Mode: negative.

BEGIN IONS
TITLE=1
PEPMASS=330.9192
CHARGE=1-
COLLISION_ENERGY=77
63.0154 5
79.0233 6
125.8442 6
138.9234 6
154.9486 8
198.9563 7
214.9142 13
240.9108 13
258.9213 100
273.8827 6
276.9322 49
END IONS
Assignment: Reads as inorganic or metal-containing ion. (p = 0.80). RT = 7.3 min

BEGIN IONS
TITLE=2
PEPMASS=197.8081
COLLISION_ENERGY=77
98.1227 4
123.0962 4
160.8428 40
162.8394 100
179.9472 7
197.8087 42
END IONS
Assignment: Reads as inorganic or metal-containing ion. (p = 0.65). RT = 7.4 min

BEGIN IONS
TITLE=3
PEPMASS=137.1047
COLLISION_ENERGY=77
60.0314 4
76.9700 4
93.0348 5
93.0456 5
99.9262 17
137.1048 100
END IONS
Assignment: Unknown. The spectrum may be mixed. RT = 7.4 min

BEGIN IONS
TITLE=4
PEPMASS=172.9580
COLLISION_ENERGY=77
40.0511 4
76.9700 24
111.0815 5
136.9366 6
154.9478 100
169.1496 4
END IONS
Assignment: Reads as inorganic or metal-containing ion. A better scan would help confirm this. (p = 0.78) The spectrum may be mixed. RT = 7.4 min

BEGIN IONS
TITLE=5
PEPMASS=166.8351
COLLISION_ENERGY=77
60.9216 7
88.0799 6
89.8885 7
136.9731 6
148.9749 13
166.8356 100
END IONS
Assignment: Reads as inorganic or metal-containing ion. (p = 0.65). RT = 7.4 min

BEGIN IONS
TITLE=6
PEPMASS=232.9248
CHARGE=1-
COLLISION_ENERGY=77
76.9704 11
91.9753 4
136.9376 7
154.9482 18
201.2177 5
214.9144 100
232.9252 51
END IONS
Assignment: Reads as inorganic or metal-containing ion. (p = 0.80). RT = 7.4 min

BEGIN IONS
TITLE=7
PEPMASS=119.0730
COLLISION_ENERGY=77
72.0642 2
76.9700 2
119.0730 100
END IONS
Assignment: Reads as inorganic or metal-containing ion. A better scan would help confirm this. (p = 0.78). RT = 7.4 min

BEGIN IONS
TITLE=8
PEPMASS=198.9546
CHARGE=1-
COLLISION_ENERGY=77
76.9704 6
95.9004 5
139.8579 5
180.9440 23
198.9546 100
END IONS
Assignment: Reads as inorganic or metal-containing ion. (p = 0.65). RT = 7.4 min

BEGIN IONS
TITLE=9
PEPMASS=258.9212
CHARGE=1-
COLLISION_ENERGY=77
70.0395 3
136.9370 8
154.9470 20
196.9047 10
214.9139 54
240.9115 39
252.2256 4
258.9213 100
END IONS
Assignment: Reads as inorganic or metal-containing ion. (p = 0.80). RT = 7.4 min

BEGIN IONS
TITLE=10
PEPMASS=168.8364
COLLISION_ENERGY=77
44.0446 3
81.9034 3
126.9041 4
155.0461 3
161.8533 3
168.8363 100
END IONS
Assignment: Reads as inorganic or metal-containing ion. (p = 0.65). RT = 7.4 min

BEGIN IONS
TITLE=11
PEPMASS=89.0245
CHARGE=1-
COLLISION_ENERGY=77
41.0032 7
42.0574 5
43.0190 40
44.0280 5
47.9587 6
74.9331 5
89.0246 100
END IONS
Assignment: Neutral losses: CH2O2 to 43.0190. Composition C3H5O3-; not identified further. A better scan would help confirm this. (p = 0.98). RT = 7.4 min

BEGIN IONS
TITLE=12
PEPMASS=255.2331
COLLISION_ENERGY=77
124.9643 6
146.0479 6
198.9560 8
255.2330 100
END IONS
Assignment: Ion formula probably C16H31O2-. RT = 7.4 min

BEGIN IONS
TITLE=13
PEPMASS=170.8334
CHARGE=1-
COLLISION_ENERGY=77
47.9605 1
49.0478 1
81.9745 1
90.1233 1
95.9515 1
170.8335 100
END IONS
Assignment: Reads as inorganic or metal-containing ion. (p = 0.65). RT = 7.4 min

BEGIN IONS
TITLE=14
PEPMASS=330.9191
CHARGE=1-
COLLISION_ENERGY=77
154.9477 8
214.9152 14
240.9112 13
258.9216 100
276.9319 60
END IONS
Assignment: Reads as inorganic or metal-containing ion. (p = 0.80). RT = 7.4 min

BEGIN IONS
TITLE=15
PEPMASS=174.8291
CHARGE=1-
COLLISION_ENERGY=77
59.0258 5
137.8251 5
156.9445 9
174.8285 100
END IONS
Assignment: Reads as inorganic or metal-containing ion. A better scan would help confirm this. (p = 0.78). RT = 7.4 min

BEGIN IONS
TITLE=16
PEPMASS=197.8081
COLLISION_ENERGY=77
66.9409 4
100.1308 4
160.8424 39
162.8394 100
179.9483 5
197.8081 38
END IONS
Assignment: Reads as inorganic or metal-containing ion. (p = 0.65). RT = 7.4 min

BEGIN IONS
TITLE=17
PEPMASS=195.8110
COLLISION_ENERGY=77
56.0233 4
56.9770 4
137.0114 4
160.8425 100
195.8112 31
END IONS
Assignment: Reads as inorganic or metal-containing ion. (p = 0.65). RT = 7.4 min

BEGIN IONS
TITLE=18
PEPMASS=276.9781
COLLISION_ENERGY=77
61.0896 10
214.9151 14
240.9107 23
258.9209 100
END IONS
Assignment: Reads as inorganic or metal-containing ion. (p = 0.80) The spectrum may be mixed. RT = 7.4 min

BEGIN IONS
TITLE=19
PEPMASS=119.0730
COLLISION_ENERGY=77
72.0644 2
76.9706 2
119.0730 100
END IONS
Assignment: Reads as inorganic or metal-containing ion. A better scan would help confirm this. (p = 0.78). RT = 7.4 min

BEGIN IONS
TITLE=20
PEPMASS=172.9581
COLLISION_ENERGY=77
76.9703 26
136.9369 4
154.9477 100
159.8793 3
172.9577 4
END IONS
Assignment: Reads as inorganic or metal-containing ion. A better scan would help confirm this. (p = 0.78) The spectrum may be mixed. RT = 7.4 min

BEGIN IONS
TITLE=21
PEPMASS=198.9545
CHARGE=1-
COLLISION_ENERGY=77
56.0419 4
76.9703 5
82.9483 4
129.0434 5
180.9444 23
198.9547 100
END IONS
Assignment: Reads as inorganic or metal-containing ion. (p = 0.65). RT = 7.4 min

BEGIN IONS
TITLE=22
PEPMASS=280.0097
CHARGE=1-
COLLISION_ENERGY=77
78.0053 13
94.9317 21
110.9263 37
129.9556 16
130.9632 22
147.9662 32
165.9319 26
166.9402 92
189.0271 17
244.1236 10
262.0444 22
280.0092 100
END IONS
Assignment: Reads as inorganic or metal-containing ion. (p = 0.80). RT = 7.4 min

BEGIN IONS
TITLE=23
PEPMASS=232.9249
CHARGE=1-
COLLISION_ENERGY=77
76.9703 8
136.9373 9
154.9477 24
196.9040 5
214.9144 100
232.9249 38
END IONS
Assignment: Reads as inorganic or metal-containing ion. (p = 0.80). RT = 7.4 min

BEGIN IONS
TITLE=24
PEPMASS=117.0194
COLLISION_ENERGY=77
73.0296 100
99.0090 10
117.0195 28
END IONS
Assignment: Neutral losses: H2O to 99.0090, CO2 to 73.0296. [M-H]- of C4H6O4, probably Succinic acid, O=C(O)CCC(=O)O. (p = 0.78). RT = 7.4 min.
Chance of each structure for C4H6O4 [M-H]-: Succinic acid, O=C(O)CCC(=O)O, p=0.78 | not listed, p=0.22

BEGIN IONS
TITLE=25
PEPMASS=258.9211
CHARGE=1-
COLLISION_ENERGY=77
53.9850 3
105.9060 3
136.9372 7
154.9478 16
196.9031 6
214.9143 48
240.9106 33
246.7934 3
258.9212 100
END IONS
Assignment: Reads as inorganic or metal-containing ion. (p = 0.80). RT = 7.5 min

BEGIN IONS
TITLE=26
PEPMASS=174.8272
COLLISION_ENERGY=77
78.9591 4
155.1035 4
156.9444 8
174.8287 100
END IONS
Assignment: Reads as inorganic or metal-containing ion. A better scan would help confirm this. (p = 0.78). RT = 7.5 min

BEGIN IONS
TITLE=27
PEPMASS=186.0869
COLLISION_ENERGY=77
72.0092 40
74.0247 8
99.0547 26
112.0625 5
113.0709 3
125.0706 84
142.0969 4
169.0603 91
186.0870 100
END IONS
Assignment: Neutral losses: NH3 to 169.0603. RT = 7.5 min

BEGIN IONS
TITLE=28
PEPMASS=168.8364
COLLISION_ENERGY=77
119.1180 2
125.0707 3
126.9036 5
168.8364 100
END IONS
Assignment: Reads as inorganic or metal-containing ion. A better scan would help confirm this. (p = 0.78). RT = 7.5 min

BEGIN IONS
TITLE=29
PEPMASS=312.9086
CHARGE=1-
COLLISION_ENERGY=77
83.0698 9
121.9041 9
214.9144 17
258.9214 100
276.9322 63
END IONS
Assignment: Probably not a sample metabolite as such: silver adduct ion, AgC8H4N3O2S-. (p = 0.55). RT = 7.5 min

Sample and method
Source: Escherichia coli
Acquired on: Thermo Orbitrap Exploris 240
Time: 0 h
Material: bacterial cell pellet
Dose: 4x MIC
Strain: clinical isolate
Data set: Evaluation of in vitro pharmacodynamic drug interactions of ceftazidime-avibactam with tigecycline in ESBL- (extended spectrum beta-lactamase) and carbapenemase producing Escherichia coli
